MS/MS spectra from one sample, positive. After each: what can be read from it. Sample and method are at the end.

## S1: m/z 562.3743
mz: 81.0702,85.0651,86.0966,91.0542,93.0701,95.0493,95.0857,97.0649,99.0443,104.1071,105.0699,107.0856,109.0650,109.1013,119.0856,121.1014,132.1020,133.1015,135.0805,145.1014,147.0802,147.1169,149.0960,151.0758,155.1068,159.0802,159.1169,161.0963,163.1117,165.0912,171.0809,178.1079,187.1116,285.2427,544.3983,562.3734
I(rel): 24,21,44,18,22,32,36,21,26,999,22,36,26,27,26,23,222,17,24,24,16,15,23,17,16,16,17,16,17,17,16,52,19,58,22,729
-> Tentatively LDGCC 22:6, CCC=CCC=CCC=CCC=CCC=CCC=CCCC(=O)OCC(O)COC(OCC[N+](C)(C)C)C(=O)[O-] or a related isomer (C32H51NO7, [M+H]+). Confidence 0.64. RT 583 s.
Peak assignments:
86.0966 C5H12N+
104.1071 C5H14NO+
132.1020 C6H14NO2+
178.1079 C7H16NO4+
285.2427 C17H33O3+
562.3734 C32H52NO7+ precursor
Ranked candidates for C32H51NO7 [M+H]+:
LDGCC 22:6, CCC=CCC=CCC=CCC=CCC=CCC=CCCC(=O)OCC(O)COC(OCC[N+](C)(C)C)C(=O)[O-] (64%)
CCC=CCC=CCC=CCC=CCC=CCC=CCCC(=O)OC(CO)COC(OCC[N+](C)(C)C)C(=O)[O-] (in silico) (3%)
other (33%)

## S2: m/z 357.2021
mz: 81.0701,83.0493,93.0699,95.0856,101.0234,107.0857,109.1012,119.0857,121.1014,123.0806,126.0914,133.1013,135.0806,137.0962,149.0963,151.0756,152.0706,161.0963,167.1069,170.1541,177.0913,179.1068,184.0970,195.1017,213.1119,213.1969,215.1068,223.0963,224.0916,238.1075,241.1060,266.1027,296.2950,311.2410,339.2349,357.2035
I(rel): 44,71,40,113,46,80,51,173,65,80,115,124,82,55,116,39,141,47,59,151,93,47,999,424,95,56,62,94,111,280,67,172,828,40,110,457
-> Tentative composition C17H29N2O6+. The call may need more than this one scan. Confidence 0.54. RT 586 s.
Peak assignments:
81.0701 C6H9+
83.0493 C5H7O+
95.0856 C7H11+
101.0234 C4H5O3+
107.0857 C8H11+
109.1012 C8H13+
119.0857 C9H11+
121.1014 C9H13+
123.0806 C8H11O+
126.0914 C7H12NO+
133.1013 C10H13+
135.0806 C9H11O+
137.0962 C9H13O+
149.0963 C10H13O+
152.0706 C8H10NO2+
161.0963 C11H13O+
167.1069 C10H15O2+
170.1541 C10H20NO+
177.0913 C11H13O2+
179.1068 C11H15O2+
184.0970 C9H14NO3+
195.1017 C11H15O3+
213.1119 C11H17O4+
213.1969 C12H25N2O+
215.1068 C14H15O2+
223.0963 C12H15O4+
224.0916 C11H14NO4+
238.1075 C12H16NO4+
357.2035 C17H29N2O6+ precursor

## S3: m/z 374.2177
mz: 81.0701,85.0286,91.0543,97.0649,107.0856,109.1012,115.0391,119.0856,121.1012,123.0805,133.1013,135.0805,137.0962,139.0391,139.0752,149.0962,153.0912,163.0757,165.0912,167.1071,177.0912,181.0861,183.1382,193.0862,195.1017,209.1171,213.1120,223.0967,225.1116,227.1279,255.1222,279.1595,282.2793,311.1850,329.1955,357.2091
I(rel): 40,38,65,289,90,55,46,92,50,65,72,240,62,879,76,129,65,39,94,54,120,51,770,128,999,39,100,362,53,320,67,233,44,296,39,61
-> Ion C18H32NO7+, likely [M+NH4]+ of C18H28O7; structure open. Confidence 0.86. RT 583 s.
Peak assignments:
91.0543 C7H7+
97.0649 C6H9O+
107.0856 C8H11+
109.1012 C8H13+
115.0391 C5H7O3+
119.0856 C9H11+
121.1012 C9H13+
123.0805 C8H11O+
133.1013 C10H13+
135.0805 C9H11O+
137.0962 C9H13O+
139.0391 C7H7O3+
139.0752 C8H11O2+
149.0962 C10H13O+
153.0912 C9H13O2+
165.0912 C10H13O2+
167.1071 C10H15O2+
177.0912 C11H13O2+
181.0861 C10H13O3+
183.1382 C11H19O2+
193.0862 C11H13O3+
195.1017 C11H15O3+
213.1120 C11H17O4+
225.1116 C12H17O4+
227.1279 C12H19O4+
255.1222 C13H19O5+
279.1595 C16H23O4+ loss of C2H9NO3
311.1850 C17H27O5+ loss of CH5NO2

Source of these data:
Source given for the study: Ocean Environmental Samples
MS platform: Q Exactive
Method: Q Exactive LC-MS
Data set: 220420 PlumesBlooms EnvMetabOrbi
Accession: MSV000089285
